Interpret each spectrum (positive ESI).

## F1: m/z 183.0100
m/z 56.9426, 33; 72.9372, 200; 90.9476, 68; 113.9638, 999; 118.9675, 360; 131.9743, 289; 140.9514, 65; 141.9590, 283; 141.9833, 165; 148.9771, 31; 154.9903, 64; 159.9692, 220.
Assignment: Likely inorganic or metal-containing ion. RT = 786 s

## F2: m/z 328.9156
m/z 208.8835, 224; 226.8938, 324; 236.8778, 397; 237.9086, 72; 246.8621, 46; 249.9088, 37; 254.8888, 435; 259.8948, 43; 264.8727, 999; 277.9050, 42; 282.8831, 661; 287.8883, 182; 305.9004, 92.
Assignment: Likely inorganic or metal-containing ion. RT = 787 s

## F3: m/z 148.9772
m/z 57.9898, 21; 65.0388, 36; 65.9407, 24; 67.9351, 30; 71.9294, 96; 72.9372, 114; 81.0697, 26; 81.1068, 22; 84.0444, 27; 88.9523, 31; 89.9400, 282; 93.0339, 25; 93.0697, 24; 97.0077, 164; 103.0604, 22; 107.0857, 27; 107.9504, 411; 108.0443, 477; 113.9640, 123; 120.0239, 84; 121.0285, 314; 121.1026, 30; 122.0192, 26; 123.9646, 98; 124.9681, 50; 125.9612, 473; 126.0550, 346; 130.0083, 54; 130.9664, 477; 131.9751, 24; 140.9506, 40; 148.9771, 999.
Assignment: Probably not a sample metabolite as such: iron adduct ion, FeC2H7NO3+. RT = 787 s

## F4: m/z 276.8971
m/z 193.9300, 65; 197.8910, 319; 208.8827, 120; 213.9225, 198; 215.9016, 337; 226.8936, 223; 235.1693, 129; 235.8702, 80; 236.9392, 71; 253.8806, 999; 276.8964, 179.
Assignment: Likely inorganic or metal-containing ion. RT = 787 s

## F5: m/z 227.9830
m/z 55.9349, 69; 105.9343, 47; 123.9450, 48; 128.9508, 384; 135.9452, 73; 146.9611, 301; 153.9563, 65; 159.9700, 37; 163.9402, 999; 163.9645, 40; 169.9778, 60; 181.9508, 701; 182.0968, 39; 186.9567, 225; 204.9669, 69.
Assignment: Likely inorganic or metal-containing ion. RT = 788 s

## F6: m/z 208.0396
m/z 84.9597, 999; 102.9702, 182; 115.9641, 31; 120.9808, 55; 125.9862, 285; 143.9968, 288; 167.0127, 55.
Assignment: Probably not a sample metabolite as such: calcium adduct ion, CaC7H10N3O2+. RT = 788 s

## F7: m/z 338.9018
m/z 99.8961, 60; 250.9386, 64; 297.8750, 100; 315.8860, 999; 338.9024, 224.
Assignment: Likely inorganic or metal-containing ion. RT = 788 s

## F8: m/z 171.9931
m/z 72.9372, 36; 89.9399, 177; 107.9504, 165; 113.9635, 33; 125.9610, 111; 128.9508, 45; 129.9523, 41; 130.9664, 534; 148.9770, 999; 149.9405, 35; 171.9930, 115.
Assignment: Likely inorganic or metal-containing ion. RT = 788 s

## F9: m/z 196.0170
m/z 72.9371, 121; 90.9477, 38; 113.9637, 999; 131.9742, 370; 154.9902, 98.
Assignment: Likely inorganic or metal-containing ion. RT = 788 s

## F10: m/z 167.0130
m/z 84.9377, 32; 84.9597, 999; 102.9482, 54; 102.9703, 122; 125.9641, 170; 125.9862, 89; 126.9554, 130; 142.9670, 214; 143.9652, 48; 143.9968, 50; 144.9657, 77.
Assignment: Likely inorganic or metal-containing ion. RT = 788 s

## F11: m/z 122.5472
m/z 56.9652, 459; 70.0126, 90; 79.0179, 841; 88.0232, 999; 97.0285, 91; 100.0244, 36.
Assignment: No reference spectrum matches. No formula scored well. RT = 789 s

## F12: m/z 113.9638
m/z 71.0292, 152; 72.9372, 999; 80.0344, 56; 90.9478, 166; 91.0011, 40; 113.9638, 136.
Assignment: Probably not a sample metabolite as such: iron adduct ion, FeC2H4NO+. RT = 790 s

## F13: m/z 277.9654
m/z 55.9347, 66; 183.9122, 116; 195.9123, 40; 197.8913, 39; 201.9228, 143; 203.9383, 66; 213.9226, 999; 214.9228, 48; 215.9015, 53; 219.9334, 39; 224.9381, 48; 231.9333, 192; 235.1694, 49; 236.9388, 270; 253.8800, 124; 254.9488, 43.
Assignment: Likely inorganic or metal-containing ion. RT = 790 s

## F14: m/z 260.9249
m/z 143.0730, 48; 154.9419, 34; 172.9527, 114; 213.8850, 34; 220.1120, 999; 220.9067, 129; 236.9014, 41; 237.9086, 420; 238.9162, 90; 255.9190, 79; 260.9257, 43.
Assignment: Likely inorganic or metal-containing ion. RT = 790 s

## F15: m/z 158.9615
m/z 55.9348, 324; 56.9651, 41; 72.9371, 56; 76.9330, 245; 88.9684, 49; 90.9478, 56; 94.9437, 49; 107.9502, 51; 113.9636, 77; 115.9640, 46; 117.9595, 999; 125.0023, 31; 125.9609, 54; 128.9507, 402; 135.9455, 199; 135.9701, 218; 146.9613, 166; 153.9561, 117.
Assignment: Likely inorganic or metal-containing ion. RT = 790 s

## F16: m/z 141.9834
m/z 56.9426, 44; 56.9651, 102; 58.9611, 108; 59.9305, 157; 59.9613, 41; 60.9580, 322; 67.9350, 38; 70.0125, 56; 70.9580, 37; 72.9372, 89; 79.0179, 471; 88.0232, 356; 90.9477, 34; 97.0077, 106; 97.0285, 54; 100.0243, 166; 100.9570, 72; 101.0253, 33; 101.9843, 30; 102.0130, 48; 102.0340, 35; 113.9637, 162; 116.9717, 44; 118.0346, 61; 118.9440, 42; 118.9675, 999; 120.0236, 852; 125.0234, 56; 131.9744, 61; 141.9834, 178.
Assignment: Likely inorganic or metal-containing ion. A better scan would help confirm this. RT = 791 s

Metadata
Species named by the depositors: Mammalia
MS platform: Q Exactive
This injection: extract: 50% methanol; material: in vitro digested food; method: LC-MS/MS, Q Exactive, DDA
Data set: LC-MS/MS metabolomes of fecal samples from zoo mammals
Keywords: Feces
